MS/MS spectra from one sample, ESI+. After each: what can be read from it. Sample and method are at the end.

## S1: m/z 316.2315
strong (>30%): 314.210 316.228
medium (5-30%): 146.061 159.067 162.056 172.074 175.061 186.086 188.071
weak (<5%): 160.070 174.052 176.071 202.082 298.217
Likely formula C20H29NO2 ([M+H]+, ion C20H30NO2+). Observed at 5.1 min.

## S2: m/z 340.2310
strong (>30%): 159.068 196.074 [C13H10NO+ loss of C9H20O] 340.227 [precursor]
medium (5-30%): 77.032 160.074 162.055 [C9H8NO2+ loss of C13H22] 172.076 [C11H10NO+ loss of C11H20O] 175.065 184.077 [C12H10NO+ loss of C10H20O] 188.072 [C11H10NO2+ loss of C11H20] 197.081 198.095 238.116 252.140 [C17H18NO+ loss of C5H12O]
Ion formula probably C22H30NO2+. This scan alone may not settle the call. Estimated probability 0.81. Observed at 5.1 min.
Structure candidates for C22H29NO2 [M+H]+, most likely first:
  3-oct-2-enoyl-4-pentyl-1H-quinolin-2-one, CCCCCC=CC(=O)c1c(CCCCC)c2ccccc2[nH]c1=O (22%)
  not listed (78%)

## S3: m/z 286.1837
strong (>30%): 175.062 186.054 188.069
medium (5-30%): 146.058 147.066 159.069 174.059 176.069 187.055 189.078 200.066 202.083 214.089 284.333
Likely calcium adduct ion: CaC15H29NNa+. Estimated probability 0.79. Observed at 5.1 min.

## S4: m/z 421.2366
strong (>30%): 146.981 [C2H5NaO4P+] 221.052 321.144 [C12H27NaO6P+ loss of C6H12O]
medium (5-30%): 203.044 [C6H13NaO4P+] 296.998 322.145 353.154 403.229 419.270
weak (<5%): 169.972 200.103 233.138 266.184 307.011
[M+Na]+ of C18H39O7P; a weak lead is Tri(butoxyethyl)phosphate, CCCCOCCOP(=O)(OCCOCCCC)OCCOCCCC or something close to it. This scan alone may not settle the call. Estimated probability 0.60. Observed at 5.1 min.
Structure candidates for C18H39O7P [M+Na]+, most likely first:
  Tri(butoxyethyl)phosphate, CCCCOCCOP(=O)(OCCOCCCC)OCCOCCCC (46%)
  not listed (54%)

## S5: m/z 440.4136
strong (>30%): 283.264 [C18H35O2+ loss of C9H19NO] 340.320 [C21H42NO2+ loss of C6H12O] 341.329
medium (5-30%): 102.093 [C5H12NO+] 125.121 184.173 188.081 191.091 284.262 289.250 300.289 [C18H38NO2+ loss of C9H16O] 301.298 362.280 366.333 [C23H44NO2+ loss of C4H10O]
Likely formula C27H53NO3 ([M+H]+, ion C27H54NO3+). Likely class: Fatty Acyls. This scan alone may not settle the call. Estimated probability 0.89. Observed at 5.2 min.
Structure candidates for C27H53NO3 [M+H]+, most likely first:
  CCCCCCCCCCCCCCCC(=O)OCCN1C(C)(C)CC(O)CC1(C)C (in silico) (19%)
  not listed (81%)

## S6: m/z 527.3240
strong (>30%): 211.129 [C10H20NaO3+] 357.187 381.260 [C20H38NaO5+ loss of C6H10O4] 527.319 [precursor]
medium (5-30%): 71.050 [C4H7O+] 169.050 [C8H9O4+] 187.058 273.166 287.119 358.192 382.259 383.273 [C20H40NaO5+ loss of C6H8O4] 387.038 439.236
Likely Rha-C10-C10, CCCCCCCC(CC(=O)O)OC(=O)CC(CCCCCCC)OC1OC(C)C(O)C(O)C1O or a close isomer (C26H48O9, [M+Na]+). Likely class: Fatty Acyls. Estimated probability 0.77. Observed at 5.2 min.
Structure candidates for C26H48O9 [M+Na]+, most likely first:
  Rha-C10-C10, CCCCCCCC(CC(=O)O)OC(=O)CC(CCCCCCC)OC1OC(C)C(O)C(O)C1O (77%)
  not listed (23%)

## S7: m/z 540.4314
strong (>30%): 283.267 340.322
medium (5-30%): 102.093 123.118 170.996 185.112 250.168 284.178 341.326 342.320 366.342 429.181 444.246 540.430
Composition C31H58NO6+; not identified further. This scan alone may not settle the call. Observed at 5.3 min.

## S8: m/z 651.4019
strong (>30%): 153.124 171.137 [C10H19O2+]
medium (5-30%): 111.043 [C6H7O2+] 111.113 135.118 [C10H15+] 153.062 154.127 172.141 189.149 [C10H21O3+] 221.084 223.126 239.087 [C19H11+] 293.129 [C23H17+] 649.442
Ion formula probably C32H59O13+. This scan alone may not settle the call. Estimated probability 0.88. Observed at 5.3 min.
Structure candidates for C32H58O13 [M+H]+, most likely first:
  CCCCCCCC(CC(=O)O)OC(=O)CC(CCCCCCC)OC1OC(C)C(O)C(OC2OC(C)C(O)C(O)C2O)C1O (28%)
  Rha-Rha-C10-C10, CCCCCCCC(CC(=O)O)OC(=O)CC(CCCCCCC)OC1OC(C)C(O)C(O)C1OC1OC(C)C(O)C(O)C1O (23%)
  not listed (49%)

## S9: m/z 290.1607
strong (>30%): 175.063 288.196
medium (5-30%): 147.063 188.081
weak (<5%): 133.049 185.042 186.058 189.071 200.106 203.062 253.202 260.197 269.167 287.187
Ion formula probably C14H20N5O2+. Much of the strong signal is not assigned to this ion. Observed at 5.4 min.

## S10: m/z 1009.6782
strong (>30%): 153.128 [C10H17O+] 171.138 [C10H19O2+]
medium (5-30%): 125.099 129.051 135.115 154.135 172.142 175.045 189.152 199.170 [C12H23O2+] 201.073 341.264 342.270 359.281 [C20H39O5+]
Likely Rha-C10-C10, CCCCCCCC(CC(=O)O)OC(=O)CC(CCCCCCC)OC1OC(C)C(O)C(O)C1O or a close isomer (C26H48O9, [2M+H]+). This ion alone may not settle the call. Estimated probability 0.70. Observed at 5.4 min.

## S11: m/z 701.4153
strong (>30%): 315.105 409.291 701.414 [precursor]
medium (5-30%): 85.028 187.060 211.126 239.161 [C12H24NaO3+] 263.040 316.107 333.115 410.294 503.246 504.252 555.347 [C28H52NaO9+ loss of C6H10O4]
Likely formula C34H62O13 ([M+Na]+, ion C34H62NaO13+). Likely class: Fatty Acyls. Estimated probability 0.92. Observed at 5.4 min.
Structure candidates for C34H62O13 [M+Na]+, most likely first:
  CCCCCCCCCC(CC(=O)O)OC(=O)CC(CCCCCCC)OC1OC(C)C(O)C(O)C1OC1OC(C)C(O)C(O)C1O (30%)
  not listed (70%)

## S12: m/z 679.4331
strong (>30%): 135.117 [C10H15+] 153.127 [C10H17O+] 163.148 [C12H19+] 171.138 [C10H19O2+] 181.157 [C12H21O+] 199.169 [C12H23O2+]
medium (5-30%): 129.051 153.052 189.150 [C10H21O3+] 200.170 201.075 [C9H13O5+] 239.089 [C12H15O5+] 257.101 [C12H17O6+] 293.121 [C12H21O8+]
[M+H]+ of C34H62O13; a weak lead is CCCCCCCCCC(CC(=O)OC(CCCCCCC)CC(=O)O)OC1OC(C)C(O)C(O)C1OC1OC(C)C(O)C(O)C1O or something close to it. Estimated probability 0.52. Observed at 5.4 min.
Structure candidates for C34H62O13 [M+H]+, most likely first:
  CCCCCCCCCC(CC(=O)OC(CCCCCCC)CC(=O)O)OC1OC(C)C(O)C(O)C1OC1OC(C)C(O)C(O)C1O (18%)
  CCCCCCCCCC(CC(=O)O)OC(=O)CC(CCCCCCC)OC1OC(C)C(O)C(O)C1OC1OC(C)C(O)C(O)C1O (14%)
  not listed (68%)

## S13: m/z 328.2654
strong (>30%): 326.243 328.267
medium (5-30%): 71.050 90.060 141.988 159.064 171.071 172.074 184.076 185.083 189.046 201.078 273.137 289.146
Ion formula probably C22H34NO+. This scan alone may not settle the call. Observed at 5.6 min.

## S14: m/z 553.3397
strong (>30%): 211.132 357.189 407.273 [C22H40NaO5+ loss of C6H10O4] 409.291 553.335 [precursor]
medium (5-30%): 239.165 [C14H23O3+] 273.137 283.260 [C18H35O2+] 313.098 340.317 358.191 385.216 [C18H34NaO7+ loss of C10H16O2] 408.308 410.286
Ion formula probably C28H50NaO9+. This scan alone may not settle the call. Estimated probability 0.66. Observed at 5.7 min.
Structure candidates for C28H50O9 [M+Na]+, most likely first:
  CCCCCCCC=CC(CC(=O)O)OC(=O)CC(CCCCCCC)OC1OC(C)C(O)C(O)C1O (in silico) (6%)
  CCCCC=CCCCC(CC(=O)OC(CCCCCCC)CC(=O)O)OC1OC(C)C(O)C(O)C1O (5%)
  not listed (89%)

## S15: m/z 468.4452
strong (>30%): 311.296 [C20H39O2+ loss of C9H19NO] 328.322 [C20H42NO2+ loss of C9H16O] 368.352 [C23H46NO2+ loss of C6H12O]
medium (5-30%): 85.063 245.110 273.147 281.188 312.297 329.316 369.355 370.351 [C26H44N+ loss of C3H14O3] 392.676 412.382 [C25H50NO3+ loss of C4H8] 468.441 [precursor]
[M+H]+ of C29H57NO3; a weak lead is CCCCCCCCCCCCCCCCCC(=O)OCCN1C(C)(C)CC(O)CC1(C)C or something close to it. Likely class: Fatty Acyls. This scan alone may not settle the call. Estimated probability 0.69. Observed at 5.7 min.
Structure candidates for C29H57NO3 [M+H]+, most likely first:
  CCCCCCCCCCCCCCCCCC(=O)OCCN1C(C)(C)CC(O)CC1(C)C (69%)
  not listed (31%)

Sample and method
Organism: Pseudomonas aeruginosa
MS platform: microTOF LC
Sample: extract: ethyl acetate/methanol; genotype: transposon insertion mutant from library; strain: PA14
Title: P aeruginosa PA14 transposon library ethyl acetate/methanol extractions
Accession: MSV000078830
